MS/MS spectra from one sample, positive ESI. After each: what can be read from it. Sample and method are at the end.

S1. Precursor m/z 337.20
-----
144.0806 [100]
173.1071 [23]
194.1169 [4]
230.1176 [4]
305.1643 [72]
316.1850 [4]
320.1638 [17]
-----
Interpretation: Likely metal adduct ion. It comes off at 173 s.

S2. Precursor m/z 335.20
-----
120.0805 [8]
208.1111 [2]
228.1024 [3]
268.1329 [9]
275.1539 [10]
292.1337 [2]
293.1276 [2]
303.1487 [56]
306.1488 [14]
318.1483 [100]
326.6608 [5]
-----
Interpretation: Likely metal adduct ion. It comes off at 127 s.

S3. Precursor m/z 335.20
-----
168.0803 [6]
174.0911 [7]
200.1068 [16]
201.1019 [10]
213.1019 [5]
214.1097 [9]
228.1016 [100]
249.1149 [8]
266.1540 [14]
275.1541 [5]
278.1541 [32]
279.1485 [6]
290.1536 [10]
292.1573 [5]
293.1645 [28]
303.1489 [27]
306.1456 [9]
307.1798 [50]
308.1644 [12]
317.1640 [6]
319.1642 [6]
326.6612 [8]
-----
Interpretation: Likely metal adduct ion. It comes off at 165 s.

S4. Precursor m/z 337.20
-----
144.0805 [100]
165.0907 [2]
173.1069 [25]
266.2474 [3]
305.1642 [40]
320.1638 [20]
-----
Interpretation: Likely metal adduct ion. It comes off at 174 s.

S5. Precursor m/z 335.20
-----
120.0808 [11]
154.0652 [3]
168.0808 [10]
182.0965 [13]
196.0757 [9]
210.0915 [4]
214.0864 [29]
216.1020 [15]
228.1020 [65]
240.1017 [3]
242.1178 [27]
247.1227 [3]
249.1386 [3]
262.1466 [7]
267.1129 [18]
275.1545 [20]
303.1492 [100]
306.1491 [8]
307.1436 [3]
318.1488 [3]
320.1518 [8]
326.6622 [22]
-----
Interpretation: Likely calcium adduct ion: CaC17H31N2O2+. It comes off at 130 s.

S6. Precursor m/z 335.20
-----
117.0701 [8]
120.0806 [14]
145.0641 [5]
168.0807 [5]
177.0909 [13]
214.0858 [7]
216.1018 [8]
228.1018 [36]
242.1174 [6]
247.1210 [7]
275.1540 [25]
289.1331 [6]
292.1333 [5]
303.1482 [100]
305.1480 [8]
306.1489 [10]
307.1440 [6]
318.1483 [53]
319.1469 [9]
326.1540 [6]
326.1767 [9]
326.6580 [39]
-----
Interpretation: Likely metal adduct ion. It comes off at 126 s.

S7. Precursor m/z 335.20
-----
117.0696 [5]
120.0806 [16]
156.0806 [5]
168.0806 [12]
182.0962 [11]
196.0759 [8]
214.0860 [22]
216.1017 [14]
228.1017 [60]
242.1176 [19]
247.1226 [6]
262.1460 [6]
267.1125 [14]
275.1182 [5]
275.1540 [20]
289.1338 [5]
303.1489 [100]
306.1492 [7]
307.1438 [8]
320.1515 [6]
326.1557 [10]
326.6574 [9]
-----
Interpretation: Likely calcium adduct ion: CaC17H31N2O2+. It comes off at 125 s.

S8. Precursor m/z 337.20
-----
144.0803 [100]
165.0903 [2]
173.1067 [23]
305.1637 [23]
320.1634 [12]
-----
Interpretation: Likely metal adduct ion. It comes off at 169 s.

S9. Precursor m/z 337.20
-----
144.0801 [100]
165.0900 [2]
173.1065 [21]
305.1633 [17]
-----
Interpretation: Likely metal adduct ion. It comes off at 161 s.

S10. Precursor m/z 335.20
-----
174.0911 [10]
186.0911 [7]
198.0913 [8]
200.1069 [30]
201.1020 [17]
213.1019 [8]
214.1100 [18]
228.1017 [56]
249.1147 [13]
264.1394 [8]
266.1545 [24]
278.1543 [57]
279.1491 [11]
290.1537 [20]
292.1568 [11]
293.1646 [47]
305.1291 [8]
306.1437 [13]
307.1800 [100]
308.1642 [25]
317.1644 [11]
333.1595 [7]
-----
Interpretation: Likely metal adduct ion. It comes off at 167 s.

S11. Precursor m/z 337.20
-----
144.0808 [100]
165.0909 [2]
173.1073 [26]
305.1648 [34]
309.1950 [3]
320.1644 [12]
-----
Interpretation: Likely metal adduct ion. It comes off at 167 s.

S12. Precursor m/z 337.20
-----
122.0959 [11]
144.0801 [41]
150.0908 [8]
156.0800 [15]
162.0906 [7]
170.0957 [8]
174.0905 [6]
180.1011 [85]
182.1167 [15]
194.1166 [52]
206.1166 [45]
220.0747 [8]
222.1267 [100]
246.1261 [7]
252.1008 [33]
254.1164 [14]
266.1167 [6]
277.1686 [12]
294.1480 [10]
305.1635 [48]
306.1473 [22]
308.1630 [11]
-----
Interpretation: Likely calcium adduct ion: CaC14H32N3O2Na+. It comes off at 153 s.

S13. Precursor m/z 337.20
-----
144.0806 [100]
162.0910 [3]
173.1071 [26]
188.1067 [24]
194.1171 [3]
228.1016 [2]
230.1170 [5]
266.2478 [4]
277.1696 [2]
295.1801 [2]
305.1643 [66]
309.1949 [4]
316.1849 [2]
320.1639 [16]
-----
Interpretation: Likely metal adduct ion. It comes off at 171 s.

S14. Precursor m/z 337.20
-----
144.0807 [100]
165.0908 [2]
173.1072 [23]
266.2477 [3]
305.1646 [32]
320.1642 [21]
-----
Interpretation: Likely metal adduct ion. It comes off at 175 s.

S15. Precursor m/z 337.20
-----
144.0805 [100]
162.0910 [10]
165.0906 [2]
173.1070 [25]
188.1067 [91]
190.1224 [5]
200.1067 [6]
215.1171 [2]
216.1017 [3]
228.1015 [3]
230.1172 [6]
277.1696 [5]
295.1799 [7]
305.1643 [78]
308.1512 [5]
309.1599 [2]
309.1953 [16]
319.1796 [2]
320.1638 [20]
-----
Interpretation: Likely metal adduct ion. It comes off at 170 s.

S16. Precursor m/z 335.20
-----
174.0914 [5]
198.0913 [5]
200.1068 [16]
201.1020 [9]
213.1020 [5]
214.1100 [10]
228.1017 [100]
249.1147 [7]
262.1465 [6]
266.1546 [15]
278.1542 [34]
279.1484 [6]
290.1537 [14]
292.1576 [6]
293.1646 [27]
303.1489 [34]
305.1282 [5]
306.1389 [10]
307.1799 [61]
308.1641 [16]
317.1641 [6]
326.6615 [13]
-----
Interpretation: Likely metal adduct ion. It comes off at 168 s.

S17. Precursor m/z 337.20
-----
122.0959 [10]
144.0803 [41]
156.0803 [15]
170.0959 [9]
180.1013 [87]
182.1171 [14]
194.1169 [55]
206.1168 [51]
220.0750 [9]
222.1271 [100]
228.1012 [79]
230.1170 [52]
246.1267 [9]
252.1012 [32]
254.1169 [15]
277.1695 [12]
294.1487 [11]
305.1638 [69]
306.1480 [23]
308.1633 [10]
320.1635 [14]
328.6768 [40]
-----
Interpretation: Likely calcium adduct ion: CaC14H32N3O2Na+. It comes off at 155 s.

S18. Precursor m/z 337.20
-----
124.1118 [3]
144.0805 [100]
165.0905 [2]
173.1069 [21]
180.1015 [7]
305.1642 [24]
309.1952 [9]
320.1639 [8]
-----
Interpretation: Likely metal adduct ion. It comes off at 166 s.

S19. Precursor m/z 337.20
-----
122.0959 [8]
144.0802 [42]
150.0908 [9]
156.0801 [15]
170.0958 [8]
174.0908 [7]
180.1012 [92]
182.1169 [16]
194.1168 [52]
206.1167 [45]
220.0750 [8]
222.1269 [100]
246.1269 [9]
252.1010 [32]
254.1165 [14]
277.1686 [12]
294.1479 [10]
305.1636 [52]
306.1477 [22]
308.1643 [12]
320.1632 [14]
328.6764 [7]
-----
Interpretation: Likely calcium adduct ion: CaC14H32N3O2Na+. It comes off at 152 s.

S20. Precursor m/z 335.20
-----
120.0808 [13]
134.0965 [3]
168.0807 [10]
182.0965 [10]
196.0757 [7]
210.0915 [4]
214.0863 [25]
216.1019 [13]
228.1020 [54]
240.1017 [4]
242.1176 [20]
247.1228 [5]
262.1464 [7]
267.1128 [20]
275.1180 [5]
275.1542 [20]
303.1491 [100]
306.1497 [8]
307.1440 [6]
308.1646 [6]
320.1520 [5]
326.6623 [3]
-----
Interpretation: Likely calcium adduct ion: CaC17H31N2O2+. It comes off at 123 s.

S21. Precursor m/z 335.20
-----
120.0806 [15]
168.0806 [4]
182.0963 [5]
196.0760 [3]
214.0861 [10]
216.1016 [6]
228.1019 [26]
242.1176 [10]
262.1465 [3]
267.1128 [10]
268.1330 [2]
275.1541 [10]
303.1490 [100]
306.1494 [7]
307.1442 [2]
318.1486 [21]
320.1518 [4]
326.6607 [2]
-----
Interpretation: Likely calcium adduct ion: CaC17H31N2O2+. It comes off at 129 s.

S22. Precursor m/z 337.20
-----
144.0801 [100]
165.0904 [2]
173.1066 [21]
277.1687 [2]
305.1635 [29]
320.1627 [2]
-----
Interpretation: Likely metal adduct ion. It comes off at 162 s.

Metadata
Organism or sample type: Catharanthus roseus
MS platform: LTQ Orbitrap Elite
Run details: material: petal; method: positive mode, targeted MS/MS precursors 335, 337, 349, 457; extract: methanol crude extract
Data set: Vinca alkaloid analysis of the petal of Catharanthus roseus by LC-ESI-Orbitrap
